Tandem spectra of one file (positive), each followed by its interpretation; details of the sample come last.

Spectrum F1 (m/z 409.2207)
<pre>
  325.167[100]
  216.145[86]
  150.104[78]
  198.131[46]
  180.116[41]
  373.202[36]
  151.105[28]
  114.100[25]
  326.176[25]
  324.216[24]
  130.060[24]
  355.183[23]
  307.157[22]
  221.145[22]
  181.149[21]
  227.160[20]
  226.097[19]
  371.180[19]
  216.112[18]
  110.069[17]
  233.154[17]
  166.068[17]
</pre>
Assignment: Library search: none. No confident formula. Precursor loses 2 H2O to 373.202. Retention time: 2.8 min.

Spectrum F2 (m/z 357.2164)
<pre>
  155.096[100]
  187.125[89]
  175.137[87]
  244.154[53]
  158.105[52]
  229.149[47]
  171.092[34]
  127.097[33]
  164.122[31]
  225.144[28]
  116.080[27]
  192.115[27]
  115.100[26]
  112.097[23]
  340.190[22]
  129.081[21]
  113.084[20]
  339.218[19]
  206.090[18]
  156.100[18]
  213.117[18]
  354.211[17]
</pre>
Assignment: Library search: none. No confident formula. Precursor loses NH3 to 340.190. Retention time: 2.9 min.

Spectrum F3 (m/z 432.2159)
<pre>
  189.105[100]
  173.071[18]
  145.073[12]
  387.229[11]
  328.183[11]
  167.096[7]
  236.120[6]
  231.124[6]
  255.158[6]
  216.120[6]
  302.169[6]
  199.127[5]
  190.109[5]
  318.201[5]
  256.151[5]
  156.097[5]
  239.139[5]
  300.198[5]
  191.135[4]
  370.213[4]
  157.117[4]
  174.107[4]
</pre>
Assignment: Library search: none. Candidate ion formulas, none certain: C19H34N3O6S+, score 0.12. Retention time: 3.1 min.

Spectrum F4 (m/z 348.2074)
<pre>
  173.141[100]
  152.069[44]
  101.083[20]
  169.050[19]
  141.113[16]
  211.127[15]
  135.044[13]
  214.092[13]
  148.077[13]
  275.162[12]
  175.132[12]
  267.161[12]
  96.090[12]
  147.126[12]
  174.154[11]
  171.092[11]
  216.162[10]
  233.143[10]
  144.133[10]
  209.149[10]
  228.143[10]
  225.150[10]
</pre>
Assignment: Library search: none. No confident formula. Precursor loses C5H8O4 to 216.162. Small ions: 147.126 C5H15N4O+. Retention time: 3.4 min.

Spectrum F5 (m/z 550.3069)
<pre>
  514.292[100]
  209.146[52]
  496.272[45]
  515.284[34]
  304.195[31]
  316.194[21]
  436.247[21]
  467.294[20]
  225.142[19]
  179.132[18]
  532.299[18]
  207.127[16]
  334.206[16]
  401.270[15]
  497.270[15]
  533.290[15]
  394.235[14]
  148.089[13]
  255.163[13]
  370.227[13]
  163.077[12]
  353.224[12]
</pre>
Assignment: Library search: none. No confident formula. Precursor loses H2O to 532.299, 3 H2O to 496.272. Retention time: 3.5 min.

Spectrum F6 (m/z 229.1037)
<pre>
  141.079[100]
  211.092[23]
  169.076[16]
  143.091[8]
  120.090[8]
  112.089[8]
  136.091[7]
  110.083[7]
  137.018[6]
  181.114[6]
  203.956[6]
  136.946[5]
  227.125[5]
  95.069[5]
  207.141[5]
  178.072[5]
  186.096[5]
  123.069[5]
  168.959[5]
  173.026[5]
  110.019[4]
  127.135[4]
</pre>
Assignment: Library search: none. No confident formula. Precursor loses H2O to 211.092. Retention time: 3.6 min.

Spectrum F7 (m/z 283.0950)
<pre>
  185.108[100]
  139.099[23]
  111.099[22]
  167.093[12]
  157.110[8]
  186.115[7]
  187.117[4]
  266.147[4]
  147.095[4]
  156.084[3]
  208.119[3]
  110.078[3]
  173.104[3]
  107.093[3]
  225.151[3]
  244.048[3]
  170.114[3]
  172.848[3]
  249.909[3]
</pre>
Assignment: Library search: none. Candidate ion formulas, none certain: C12H16ClN4O2+, score 0.10. Retention time: 4.5 min.

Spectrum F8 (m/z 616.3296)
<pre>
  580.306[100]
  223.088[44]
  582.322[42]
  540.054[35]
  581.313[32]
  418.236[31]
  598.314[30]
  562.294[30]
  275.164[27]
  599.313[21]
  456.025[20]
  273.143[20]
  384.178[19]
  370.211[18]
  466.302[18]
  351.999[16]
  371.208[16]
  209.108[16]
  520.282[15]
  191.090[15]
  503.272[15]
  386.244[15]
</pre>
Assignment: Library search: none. No confident formula. Precursor loses H2O to 598.314, 2 H2O to 580.306, 3 H2O to 562.294. Retention time: 5.0 min.

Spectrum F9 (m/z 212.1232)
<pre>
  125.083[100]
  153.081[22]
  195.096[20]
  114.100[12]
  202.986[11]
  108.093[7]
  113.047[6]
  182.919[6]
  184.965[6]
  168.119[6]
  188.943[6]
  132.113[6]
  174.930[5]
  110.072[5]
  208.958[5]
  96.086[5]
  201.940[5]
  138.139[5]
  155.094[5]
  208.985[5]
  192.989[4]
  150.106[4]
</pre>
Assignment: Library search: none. No confident formula. Precursor loses NH3 to 195.096. Small ions: 132.113 C5H14N3O+. Retention time: 5.0 min.

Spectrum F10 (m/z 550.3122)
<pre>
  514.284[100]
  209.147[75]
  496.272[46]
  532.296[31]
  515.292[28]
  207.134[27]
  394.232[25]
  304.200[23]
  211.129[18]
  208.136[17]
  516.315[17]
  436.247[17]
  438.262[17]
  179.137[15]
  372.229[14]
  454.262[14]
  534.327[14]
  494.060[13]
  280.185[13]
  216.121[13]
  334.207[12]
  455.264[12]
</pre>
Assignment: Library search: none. No confident formula. Retention time: 5.4 min.

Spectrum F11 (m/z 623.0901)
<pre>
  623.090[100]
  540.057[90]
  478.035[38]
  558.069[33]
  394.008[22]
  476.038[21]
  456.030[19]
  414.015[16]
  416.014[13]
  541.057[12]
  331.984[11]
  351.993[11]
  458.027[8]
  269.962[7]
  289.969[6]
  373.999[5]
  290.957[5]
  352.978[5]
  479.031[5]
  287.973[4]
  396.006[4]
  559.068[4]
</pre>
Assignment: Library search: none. Candidate ion formulas, none certain: C18H29N2O18P2+, score 0.08. Retention time: 6.3 min.

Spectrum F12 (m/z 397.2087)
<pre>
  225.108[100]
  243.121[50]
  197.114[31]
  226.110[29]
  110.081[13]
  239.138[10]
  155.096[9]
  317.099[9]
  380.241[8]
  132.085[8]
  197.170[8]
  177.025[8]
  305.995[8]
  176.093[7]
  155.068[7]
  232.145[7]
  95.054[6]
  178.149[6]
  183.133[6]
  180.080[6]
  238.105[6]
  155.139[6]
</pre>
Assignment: Best ion formula, uncertain: C23H29N2O4+. A better scan would help confirm this. Much of the strong signal is not assigned to this ion. Retention time: 6.5 min.

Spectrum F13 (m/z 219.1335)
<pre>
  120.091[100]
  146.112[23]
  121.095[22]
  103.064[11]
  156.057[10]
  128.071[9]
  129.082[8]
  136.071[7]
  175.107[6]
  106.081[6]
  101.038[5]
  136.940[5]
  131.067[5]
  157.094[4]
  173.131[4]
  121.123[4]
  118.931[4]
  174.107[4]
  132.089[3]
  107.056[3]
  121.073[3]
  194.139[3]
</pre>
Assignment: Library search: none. Candidate ion formulas, none certain: C9H19N2O4+, score 0.36. Retention time: 9.0 min.

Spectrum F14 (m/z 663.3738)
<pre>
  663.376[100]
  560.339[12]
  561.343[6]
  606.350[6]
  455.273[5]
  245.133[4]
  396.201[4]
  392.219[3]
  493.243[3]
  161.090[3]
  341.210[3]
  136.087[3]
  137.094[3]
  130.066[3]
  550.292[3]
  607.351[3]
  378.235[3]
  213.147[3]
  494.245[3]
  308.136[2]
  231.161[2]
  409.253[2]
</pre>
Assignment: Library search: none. No confident formula. Small ions: 161.090 C6H13N2O3+. Retention time: 9.6 min.

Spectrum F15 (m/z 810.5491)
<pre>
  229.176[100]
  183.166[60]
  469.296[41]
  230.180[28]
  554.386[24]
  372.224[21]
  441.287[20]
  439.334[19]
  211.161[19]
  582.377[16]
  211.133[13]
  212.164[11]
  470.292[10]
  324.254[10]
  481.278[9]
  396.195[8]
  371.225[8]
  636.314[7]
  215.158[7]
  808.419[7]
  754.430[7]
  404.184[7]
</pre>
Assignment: Best ion formula, uncertain: C41H81NO12P+. Retention time: 10.1 min.

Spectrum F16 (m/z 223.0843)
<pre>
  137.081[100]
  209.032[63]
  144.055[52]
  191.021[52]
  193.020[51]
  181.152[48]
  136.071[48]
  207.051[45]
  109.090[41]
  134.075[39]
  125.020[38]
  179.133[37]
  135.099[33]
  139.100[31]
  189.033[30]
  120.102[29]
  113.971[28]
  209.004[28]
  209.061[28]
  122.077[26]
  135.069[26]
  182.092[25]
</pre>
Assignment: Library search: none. No confident formula. Small ions: 120.102 C5H14NO2+. Retention time: 10.2 min.

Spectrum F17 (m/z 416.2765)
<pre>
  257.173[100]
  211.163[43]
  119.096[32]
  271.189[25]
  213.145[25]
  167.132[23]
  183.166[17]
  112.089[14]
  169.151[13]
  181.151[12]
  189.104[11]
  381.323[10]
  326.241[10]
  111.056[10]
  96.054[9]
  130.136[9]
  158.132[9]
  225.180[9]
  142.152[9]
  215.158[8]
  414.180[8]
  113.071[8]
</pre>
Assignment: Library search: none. No confident formula. Small ions: 130.136 C6H16N3+. Retention time: 10.8 min.

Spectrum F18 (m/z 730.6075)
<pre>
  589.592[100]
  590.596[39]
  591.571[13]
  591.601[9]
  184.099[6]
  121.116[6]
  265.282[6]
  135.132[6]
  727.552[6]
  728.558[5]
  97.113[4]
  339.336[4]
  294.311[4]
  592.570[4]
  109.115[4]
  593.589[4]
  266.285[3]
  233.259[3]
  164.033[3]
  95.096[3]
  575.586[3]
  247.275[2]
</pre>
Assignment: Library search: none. Candidate ion formulas, none certain: C42H85NO6P+, score 0.29. Precursor loses C2H8NO4P to 589.592. Retention time: 11.5 min.

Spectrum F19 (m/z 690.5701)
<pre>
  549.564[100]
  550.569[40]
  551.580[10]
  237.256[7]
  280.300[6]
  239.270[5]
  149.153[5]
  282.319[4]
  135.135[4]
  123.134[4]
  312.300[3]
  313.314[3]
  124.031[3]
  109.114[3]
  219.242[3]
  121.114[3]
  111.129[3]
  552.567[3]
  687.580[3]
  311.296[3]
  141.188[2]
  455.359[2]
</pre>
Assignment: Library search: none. Candidate ion formulas, none certain: C42H76NO6+, score 0.24. Retention time: 12.0 min.

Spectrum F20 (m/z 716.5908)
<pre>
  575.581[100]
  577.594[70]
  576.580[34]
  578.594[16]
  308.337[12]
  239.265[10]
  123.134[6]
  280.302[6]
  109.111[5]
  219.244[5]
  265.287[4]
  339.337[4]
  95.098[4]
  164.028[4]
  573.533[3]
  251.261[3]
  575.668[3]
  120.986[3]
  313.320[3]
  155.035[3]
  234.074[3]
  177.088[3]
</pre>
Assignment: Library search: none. Candidate ion formulas, none certain: C43H78N3O5+, score 0.14. Retention time: 12.2 min.

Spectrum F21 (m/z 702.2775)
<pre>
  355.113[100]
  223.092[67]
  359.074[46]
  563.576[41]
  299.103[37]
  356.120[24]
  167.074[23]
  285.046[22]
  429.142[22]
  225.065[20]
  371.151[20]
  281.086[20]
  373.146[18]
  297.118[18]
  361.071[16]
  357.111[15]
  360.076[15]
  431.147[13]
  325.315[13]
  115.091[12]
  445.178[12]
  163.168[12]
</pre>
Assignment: Reads as siloxane background ion. A better scan would help confirm this. Retention time: 12.7 min.

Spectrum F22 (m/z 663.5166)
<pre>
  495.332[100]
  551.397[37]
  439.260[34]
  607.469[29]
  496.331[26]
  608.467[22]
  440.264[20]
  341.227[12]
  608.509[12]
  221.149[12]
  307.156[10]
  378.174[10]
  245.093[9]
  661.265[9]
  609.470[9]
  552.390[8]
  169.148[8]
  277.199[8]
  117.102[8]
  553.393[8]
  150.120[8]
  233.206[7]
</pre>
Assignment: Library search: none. No confident formula. Small ions: 117.102 C5H13N2O+. Retention time: 12.8 min.

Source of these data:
Organism listed for the study: Colostethus panamansis
Acquired on: maXis
Sample: medium: R2A broth; extract: ethyl acetate; setting: dorsal skin
Title: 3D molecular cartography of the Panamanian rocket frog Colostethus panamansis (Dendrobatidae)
